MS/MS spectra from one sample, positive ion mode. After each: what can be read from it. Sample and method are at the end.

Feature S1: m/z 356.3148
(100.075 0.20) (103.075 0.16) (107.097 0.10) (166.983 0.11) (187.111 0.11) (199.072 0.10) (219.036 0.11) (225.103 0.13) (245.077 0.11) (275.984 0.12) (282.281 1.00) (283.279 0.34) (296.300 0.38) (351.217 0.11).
Best ion formula, uncertain: C21H42NO3+. Some main peaks are unassigned, so the spectrum may be mixed. Observed at 5.9 min.

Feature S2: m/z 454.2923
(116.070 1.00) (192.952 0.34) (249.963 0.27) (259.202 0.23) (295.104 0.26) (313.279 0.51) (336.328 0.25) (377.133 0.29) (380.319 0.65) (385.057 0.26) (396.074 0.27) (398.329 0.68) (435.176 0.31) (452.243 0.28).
A weak lead: LPE 16:0, C21H44NO7P, [M+H]+. Some main peaks are unassigned, so the spectrum may be mixed. Observed at 6.0 min.

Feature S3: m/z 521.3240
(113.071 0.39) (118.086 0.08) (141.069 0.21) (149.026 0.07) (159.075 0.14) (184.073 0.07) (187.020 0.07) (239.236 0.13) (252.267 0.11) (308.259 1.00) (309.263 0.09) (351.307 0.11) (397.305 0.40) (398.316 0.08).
Small ions: 118.086 C5H12NO2+, 113.071 C5H9N2O+. Observed at 6.1 min.

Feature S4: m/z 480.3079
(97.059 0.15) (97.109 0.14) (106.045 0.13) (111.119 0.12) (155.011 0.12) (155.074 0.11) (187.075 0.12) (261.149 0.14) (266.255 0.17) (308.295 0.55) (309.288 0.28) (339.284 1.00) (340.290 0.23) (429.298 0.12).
Composition C23H47NO7P+; not identified further. This scan alone may not settle the call. Observed at 6.1 min.

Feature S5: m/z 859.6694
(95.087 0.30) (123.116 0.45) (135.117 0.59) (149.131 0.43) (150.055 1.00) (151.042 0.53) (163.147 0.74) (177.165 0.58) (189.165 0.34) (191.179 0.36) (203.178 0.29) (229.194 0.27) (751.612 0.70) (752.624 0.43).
Small ions: 135.117 C10H15+, 123.116 C9H15+. Observed at 6.3 min.

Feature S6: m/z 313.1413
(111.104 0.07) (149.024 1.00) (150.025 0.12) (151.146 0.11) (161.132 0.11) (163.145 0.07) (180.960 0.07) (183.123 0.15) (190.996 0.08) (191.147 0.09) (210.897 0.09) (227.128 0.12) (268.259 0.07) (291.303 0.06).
Tentatively Benzyl butyl phthalate, CCCCOC(=O)c1ccccc1C(=O)OCc1ccccc1 or a related isomer (C19H20O4, [M+H]+). Estimated probability 0.60. Observed at 6.4 min.
Assigned peaks: 149.024 = C8H5O3+ (C11H16O lost); 161.132 = C12H17+ (C7H4O4 lost)
Candidates for C19H20O4 [M+H]+, with the chance of each: 29% Benzyl butyl phthalate, CCCCOC(=O)c1ccccc1C(=O)OCc1ccccc1; 71% something else

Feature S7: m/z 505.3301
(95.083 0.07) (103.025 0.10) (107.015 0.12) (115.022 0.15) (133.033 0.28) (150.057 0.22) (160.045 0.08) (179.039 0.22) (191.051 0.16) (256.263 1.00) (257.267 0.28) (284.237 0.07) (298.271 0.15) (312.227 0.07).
Best ion formula, uncertain: C25H49N2O6S+. Estimated probability 0.51. Observed at 6.4 min.
Assigned peaks: 107.015 = C3H7O2S+; 115.022 = C5H7OS+; 150.057 = C5H12NO2S+; 191.051 = C11H11OS+; 256.263 = C16H34NO+; 298.271 = C18H36NO2+

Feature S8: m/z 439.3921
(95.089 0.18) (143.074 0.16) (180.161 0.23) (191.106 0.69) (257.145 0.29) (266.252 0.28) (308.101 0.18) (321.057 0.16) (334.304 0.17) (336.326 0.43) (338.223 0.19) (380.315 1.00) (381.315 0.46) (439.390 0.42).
Unknown. Observed at 6.4 min.

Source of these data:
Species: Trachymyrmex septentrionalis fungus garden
Mass spectrometer: maXis
Sample: material: fungus garden; method: C18 UHPLC, maXis Q-TOF ESI; extract: DCM:MeOH 2:1
Dataset: 20180213 NSF FGA metadata MassIVE
Tags: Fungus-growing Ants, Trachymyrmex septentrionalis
